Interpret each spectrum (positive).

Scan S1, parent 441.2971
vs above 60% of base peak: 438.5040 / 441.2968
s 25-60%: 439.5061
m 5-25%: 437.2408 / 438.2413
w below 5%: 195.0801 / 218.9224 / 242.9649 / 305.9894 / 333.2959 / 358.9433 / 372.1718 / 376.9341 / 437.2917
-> Tentative composition C26H42NaO4+. Some main peaks are unassigned, so the spectrum may be mixed. RT 670 s.

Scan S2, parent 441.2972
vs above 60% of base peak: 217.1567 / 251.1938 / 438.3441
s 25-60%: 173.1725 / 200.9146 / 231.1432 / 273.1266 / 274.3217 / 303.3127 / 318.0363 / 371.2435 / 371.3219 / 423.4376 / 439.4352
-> Tentative composition C26H42NaO4+. A better scan would help confirm this. RT 700 s.

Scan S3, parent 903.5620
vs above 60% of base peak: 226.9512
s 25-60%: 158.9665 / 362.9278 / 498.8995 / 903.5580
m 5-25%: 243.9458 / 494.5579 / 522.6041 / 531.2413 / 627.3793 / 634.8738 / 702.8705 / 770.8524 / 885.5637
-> Tentative composition C55H75N4O7+. A better scan would help confirm this. Some main peaks are unassigned, so the spectrum may be mixed. RT 693 s.

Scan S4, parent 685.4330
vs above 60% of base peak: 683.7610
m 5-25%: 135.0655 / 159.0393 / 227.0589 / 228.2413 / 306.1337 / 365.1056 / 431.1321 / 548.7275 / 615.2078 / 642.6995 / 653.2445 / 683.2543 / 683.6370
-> Tentative composition C42H63NaO4P+. This ion alone may not settle the call. RT 708 s.

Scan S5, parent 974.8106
vs above 60% of base peak: 494.5674 [C34H72N+]
s 25-60%: 430.9110 / 495.5708
m 5-25%: 226.9507 / 294.9362 / 362.9231 / 496.5704 / 498.9034 / 522.5938 / 523.5886 / 547.4330 [C34H59O5+] / 702.8640 / 703.8690 / 971.7109
-> Tentative composition C63H108NO6+. A better scan would help confirm this. RT 682 s.

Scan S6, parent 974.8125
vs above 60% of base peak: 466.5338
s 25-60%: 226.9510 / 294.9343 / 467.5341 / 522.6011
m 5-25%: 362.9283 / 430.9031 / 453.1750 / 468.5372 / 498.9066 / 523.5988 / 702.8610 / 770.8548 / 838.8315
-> Tentative composition C63H108NO6+. Some main peaks are unassigned, so the spectrum may be mixed. RT 750 s.

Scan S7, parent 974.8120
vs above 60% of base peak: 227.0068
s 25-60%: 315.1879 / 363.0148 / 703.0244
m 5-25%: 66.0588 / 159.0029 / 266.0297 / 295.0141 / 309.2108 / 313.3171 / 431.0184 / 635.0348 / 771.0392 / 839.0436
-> Tentative composition C63H108NO6+. A better scan would help confirm this. Some main peaks are unassigned, so the spectrum may be mixed. RT 718 s.

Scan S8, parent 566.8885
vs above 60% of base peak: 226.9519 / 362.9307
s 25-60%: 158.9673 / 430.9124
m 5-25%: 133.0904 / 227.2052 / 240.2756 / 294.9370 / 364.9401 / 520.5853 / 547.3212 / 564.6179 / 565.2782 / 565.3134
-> Reads as inorganic or metal-containing ion. A better scan would help confirm this. RT 667 s.

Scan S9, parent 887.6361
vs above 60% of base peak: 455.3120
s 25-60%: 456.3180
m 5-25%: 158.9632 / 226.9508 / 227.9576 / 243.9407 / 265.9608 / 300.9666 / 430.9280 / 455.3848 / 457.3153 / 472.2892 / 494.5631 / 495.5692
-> Tentative composition C54H88NaO8+. A better scan would help confirm this. RT 656 s.

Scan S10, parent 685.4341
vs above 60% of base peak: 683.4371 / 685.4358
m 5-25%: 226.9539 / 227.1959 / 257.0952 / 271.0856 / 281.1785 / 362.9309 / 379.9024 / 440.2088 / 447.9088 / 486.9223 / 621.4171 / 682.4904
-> Tentative composition C42H63NaO4P+. This ion alone may not settle the call. RT 730 s.

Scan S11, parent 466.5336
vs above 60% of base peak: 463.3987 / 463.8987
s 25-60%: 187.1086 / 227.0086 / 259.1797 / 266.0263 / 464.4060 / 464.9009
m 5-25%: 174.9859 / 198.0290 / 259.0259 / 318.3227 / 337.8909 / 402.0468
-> Tentative composition C32H68N+. A better scan would help confirm this. RT 718 s.

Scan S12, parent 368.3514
vs above 60% of base peak: 282.3143 [C19H40N+ (loss of C4H6O2)] / 326.3382 [C21H44NO+ (loss of C2H2O)] / 368.3514 [C23H46NO2+ (precursor)]
m 5-25%: 116.0667 / 184.8848 / 252.8726 / 254.8742 / 283.3157 / 308.3360 / 327.3408 / 366.1778
w below 5%: 187.0441 / 228.1073 / 261.1398
-> Tentative composition C23H46NO2+. RT 673 s.

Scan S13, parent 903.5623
vs above 60% of base peak: 575.4030 / 661.4608
s 25-60%: 227.0063 / 515.3669 / 576.4083 / 662.4612
m 5-25%: 473.3492 / 516.3705 [C31H50NO5+] / 520.3707 / 547.3924 / 548.4036 / 635.0262 / 660.4587 / 771.0389
-> C55H75N4O7+; most likely C55H74N4O7 as [M+H]+. No structure assigned. A better scan would help confirm this. RT 741 s.
Possible structures for C55H74N4O7 [M+H]+ (probability): C=Cc1c(C)c2cc3nc(c4c5nc(cc6[nH]c(cc1[nH]2)c(C)c6CC)C(C)=C5C(=O)OC4(O)C(=O)OC)C(CCC(=O)OCC=C(C)CCCC(C)CCCC(C)CCCC(C)C)C3C 0.09; CCC1=C(C)C2=NC1=CC1=C(C)C3=C(O)C(O)(C(=O)OC)C(=C4NC(=CC5=NC(=C2)C(C(C)=O)=C5C)C(C)C4CCC(=O)OCC=C(C)CCCC(C)CCCC(C)CCCC(C)C)C3=N1 0.03; other 0.88

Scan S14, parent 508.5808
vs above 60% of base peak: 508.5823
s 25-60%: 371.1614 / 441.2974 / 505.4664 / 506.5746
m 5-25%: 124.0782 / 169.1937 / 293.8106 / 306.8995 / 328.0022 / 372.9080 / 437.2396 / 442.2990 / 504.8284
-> Tentative composition C35H74N+. A better scan would help confirm this. RT 686 s.

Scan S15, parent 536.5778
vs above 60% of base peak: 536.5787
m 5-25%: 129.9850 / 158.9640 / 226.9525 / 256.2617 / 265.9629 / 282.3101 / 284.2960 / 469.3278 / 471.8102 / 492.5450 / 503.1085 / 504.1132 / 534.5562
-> Tentative composition C36H74NO+. RT 732 s.

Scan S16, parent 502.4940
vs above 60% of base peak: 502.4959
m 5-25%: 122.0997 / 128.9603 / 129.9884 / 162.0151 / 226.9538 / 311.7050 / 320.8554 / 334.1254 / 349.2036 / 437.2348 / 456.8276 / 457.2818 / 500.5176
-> Tentative composition C32H65NNaO+. This ion alone may not settle the call. RT 676 s.

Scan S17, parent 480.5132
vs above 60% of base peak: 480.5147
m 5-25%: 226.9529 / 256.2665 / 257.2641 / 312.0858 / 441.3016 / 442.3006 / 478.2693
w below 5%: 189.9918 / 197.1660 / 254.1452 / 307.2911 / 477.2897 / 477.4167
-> Tentative composition C32H66NO+. A better scan would help confirm this. RT 677 s.

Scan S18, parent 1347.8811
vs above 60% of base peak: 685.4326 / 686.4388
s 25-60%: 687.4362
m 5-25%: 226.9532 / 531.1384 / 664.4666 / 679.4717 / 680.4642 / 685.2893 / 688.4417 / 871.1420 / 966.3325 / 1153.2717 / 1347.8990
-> Ion formula C84H126NaO8P2+; adduct and structure open. This ion alone may not settle the call. Some main peaks are unassigned, so the spectrum may be mixed. RT 716 s.

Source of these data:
Sample origin: Cyanobacteria
Mass spectrometer: maXis
Preparation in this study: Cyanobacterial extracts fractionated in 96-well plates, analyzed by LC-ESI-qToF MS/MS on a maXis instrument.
Method: LC-ESI-qToF MS/MS, maXis
Title: Cyanobacteria
MassIVE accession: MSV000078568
